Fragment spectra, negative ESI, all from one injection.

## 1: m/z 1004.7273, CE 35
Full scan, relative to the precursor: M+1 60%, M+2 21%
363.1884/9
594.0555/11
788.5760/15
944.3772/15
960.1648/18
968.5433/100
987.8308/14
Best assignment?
Ion formula probably C54H102NO15-. This ion alone may not settle the call. Much of the strong signal is not assigned to this ion. Observed at 6071 s.

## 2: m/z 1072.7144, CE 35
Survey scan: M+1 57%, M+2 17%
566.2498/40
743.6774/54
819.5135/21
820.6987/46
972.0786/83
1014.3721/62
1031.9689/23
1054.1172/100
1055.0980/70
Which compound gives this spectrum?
Ion formula probably C55H101F3NO15-. This ion alone may not settle the call. Much of the strong signal is not assigned to this ion. Observed at 6068 s.

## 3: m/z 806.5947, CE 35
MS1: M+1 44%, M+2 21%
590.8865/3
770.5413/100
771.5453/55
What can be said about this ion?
A weak lead: PC 33:0, C41H82NO8P, [M+CH3COO]-. Confidence 0.65. Observed at 6122 s.

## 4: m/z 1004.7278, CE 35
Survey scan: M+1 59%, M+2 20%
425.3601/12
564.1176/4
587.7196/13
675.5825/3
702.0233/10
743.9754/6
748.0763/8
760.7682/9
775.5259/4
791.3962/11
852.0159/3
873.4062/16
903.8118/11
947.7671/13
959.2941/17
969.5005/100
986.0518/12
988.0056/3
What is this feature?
Ion formula probably C54H102NO15-. This ion alone may not settle the call. Much of the strong signal is not assigned to this ion. Observed at 6117 s.

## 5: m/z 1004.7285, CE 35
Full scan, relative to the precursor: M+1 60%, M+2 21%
644.8131/3
740.5991/6 "C43H82NO8-"
742.8741/4
769.6626/4 "C46H89O8-"
806.8779/2
820.4585/4
823.9034/6
833.7275/10 "C52H97O7-"
913.2506/3
944.9950/8
960.5046/4
968.6897/100
986.1355/18
986.9902/8
Best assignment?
A weak lead: Hex2Cer 41:1;O2, C53H101NO13, [M+HCOO]-. This ion alone may not settle the call. Confidence 0.69. Observed at 6123 s.

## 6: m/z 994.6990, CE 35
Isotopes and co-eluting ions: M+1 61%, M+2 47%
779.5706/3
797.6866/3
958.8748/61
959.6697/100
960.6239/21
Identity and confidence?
Ion formula probably C53H101ClNO13-. This ion alone may not settle the call. Observed at 6121 s.

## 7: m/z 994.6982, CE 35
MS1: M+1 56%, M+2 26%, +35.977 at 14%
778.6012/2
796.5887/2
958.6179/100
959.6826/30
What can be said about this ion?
Ion formula probably C53H101ClNO13-. This ion alone may not settle the call. Much of the strong signal is not assigned to this ion. Observed at 6069 s.

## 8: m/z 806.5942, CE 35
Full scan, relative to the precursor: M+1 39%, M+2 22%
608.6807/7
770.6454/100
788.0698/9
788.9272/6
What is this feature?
Ion formula probably C43H85NO10P-. Much of the strong signal is not assigned to this ion. Observed at 6110 s.

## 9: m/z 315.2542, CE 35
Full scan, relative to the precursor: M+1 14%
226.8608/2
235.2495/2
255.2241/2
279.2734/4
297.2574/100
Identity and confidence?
Ion formula probably C18H35O4-. Much of the strong signal is not assigned to this ion. Observed at 6098 s.

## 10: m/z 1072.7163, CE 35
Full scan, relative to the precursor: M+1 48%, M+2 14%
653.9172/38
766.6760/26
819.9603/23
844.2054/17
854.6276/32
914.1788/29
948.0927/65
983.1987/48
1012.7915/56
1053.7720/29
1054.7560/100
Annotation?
Ion formula probably C55H101F3NO15-. This ion alone may not settle the call. Much of the strong signal is not assigned to this ion. Observed at 6117 s.

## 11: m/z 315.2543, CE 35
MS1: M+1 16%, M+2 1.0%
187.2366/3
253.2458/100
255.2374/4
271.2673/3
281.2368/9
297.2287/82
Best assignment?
Ion formula C18H35O4-; adduct and structure open. This scan alone may not settle the call. Much of the strong signal is not assigned to this ion. Observed at 6096 s.

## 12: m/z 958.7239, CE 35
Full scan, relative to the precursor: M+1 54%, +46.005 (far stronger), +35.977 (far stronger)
323.3295/2
367.3912/8 "C25H51O-"
392.4583/2
586.7379/3
598.7425/4
604.7386/2
616.4881/4
634.6481/100 "C42H84NO2-"
658.5974/3
676.5091/4
682.6809/3
700.7226/2
778.6478/51
796.5615/93
838.5992/3
940.1559/10
940.9175/3
Which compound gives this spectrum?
A weak lead: Hex2Cer 41:1;O2, C53H101NO13, [M-H]-. Confidence 0.57. Observed at 6122 s.

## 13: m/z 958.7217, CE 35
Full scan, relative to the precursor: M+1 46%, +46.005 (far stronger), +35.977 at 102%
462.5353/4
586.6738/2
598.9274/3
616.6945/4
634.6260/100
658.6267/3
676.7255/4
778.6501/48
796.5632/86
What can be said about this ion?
A weak lead: Hex2Cer 41:1;O2, C53H101NO13, [M-H]-. This scan alone may not settle the call. Confidence 0.69. Observed at 6066 s.

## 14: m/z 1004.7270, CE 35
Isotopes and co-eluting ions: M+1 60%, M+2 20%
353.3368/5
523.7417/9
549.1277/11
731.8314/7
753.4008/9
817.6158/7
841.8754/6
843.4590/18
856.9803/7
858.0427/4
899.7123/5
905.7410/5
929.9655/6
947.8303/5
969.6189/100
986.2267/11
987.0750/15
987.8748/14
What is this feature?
Ion formula probably C54H102NO15-. Much of the strong signal is not assigned to this ion. Observed at 6088 s.

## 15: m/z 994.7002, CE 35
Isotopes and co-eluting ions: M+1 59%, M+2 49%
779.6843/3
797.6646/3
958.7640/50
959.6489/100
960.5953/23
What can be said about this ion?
Ion formula probably C53H101ClNO13-. This ion alone may not settle the call. Observed at 6119 s.

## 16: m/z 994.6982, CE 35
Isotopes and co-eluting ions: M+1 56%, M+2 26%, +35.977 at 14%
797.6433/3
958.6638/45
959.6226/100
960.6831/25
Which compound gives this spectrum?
Ion formula probably C53H101ClNO13-. This ion alone may not settle the call. Much of the strong signal is not assigned to this ion. Observed at 6070 s.

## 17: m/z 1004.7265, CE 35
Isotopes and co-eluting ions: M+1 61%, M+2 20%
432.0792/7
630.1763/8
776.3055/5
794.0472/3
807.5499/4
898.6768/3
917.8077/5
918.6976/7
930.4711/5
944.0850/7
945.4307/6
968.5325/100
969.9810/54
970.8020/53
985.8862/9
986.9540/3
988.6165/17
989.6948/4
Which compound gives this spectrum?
Ion formula probably C54H102NO15-. This ion alone may not settle the call. Much of the strong signal is not assigned to this ion. Observed at 6073 s.

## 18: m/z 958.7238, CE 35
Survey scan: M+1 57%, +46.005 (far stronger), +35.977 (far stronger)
367.4272/6
420.3615/2
462.4441/3
586.8047/4
598.7278/4
634.6909/100 "C43H88NO-"
646.8517/3
676.6370/3
682.7916/2
778.5445/51
796.0659/6
796.6665/87 "C47H90NO8-"
838.5444/4
940.1266/6
What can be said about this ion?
Ion formula probably C53H100NO13-. Confidence 0.66. Observed at 6124 s.

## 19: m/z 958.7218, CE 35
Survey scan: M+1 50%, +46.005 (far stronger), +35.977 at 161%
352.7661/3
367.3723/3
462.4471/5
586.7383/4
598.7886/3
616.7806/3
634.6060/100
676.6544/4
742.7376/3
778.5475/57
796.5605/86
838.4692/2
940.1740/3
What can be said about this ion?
Ion formula probably C53H100NO13-. Observed at 6069 s.

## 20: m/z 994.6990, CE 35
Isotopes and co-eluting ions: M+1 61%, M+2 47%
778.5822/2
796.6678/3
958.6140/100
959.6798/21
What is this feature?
Ion formula probably C53H101ClNO13-. This ion alone may not settle the call. Much of the strong signal is not assigned to this ion. Observed at 6121 s.

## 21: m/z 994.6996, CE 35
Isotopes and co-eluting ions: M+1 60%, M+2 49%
778.6276/3
796.6919/4
958.6785/100 "C53H97ClNO11- (2 H2O lost)"
959.6267/33
Identity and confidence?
A weak lead: Hex2Cer 41:1;O2, C53H101NO13, [M+Cl]-. This ion alone may not settle the call. Confidence 0.69. Observed at 6124 s.

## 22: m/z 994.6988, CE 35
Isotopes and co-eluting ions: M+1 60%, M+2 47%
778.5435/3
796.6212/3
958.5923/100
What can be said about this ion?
Ion formula probably C53H101ClNO13-. This ion alone may not settle the call. Much of the strong signal is not assigned to this ion. Observed at 6117 s.

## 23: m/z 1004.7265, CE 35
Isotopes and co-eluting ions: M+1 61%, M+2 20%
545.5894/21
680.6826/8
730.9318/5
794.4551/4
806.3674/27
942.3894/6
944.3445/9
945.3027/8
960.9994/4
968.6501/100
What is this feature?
Ion formula probably C54H102NO15-. This ion alone may not settle the call. Much of the strong signal is not assigned to this ion. Observed at 6073 s.

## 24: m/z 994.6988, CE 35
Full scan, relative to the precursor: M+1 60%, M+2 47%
779.5967/3
797.7429/2
958.8545/71
959.6864/100
960.6476/25 "C52H95ClNO12- (CH6O lost)"
Best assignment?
A weak lead: Hex2Cer 41:1;O2, C53H101NO13, [M+Cl]-. This ion alone may not settle the call. Confidence 0.69. Observed at 6117 s.

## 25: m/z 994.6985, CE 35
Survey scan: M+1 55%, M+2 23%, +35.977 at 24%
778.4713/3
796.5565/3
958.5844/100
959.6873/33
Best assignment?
Ion formula probably C53H101ClNO13-. This ion alone may not settle the call. Much of the strong signal is not assigned to this ion. Observed at 6067 s.

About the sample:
Listed for the study as a whole: food metagenome, blank sample
Mass spectrometer: LTQ-FT (Thermo Fisher Scientific)
Sample: food: Cheese (Parmesan); organism: food metagenome
Data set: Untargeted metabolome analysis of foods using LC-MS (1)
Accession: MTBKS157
